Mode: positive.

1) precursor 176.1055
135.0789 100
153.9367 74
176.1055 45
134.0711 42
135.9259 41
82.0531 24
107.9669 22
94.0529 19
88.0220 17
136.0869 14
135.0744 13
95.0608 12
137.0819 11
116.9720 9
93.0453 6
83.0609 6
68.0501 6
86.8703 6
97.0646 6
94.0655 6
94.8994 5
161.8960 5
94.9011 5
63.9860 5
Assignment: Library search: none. No formula scored well. Eluted at 438 s.

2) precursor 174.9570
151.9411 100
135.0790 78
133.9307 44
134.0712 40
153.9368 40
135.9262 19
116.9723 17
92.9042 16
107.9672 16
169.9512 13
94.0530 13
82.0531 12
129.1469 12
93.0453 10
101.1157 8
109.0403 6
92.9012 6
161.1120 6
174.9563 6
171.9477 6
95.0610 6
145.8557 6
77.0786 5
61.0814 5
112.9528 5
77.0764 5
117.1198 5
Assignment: Likely inorganic or metal-containing ion. A better scan would help confirm this. (p = 0.78). Eluted at 439 s.

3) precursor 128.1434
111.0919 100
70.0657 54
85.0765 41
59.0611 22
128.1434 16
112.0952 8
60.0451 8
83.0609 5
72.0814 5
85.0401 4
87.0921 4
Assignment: Likely formula C8H17N ([M+H]+, ion C8H18N+). Much of the strong signal is not assigned to this ion. Eluted at 442 s.

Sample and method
Organism: Homo sapiens
Acquired on: Q Exactive
This injection: material: blood plasma
Data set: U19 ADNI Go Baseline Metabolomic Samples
Tags: plasma
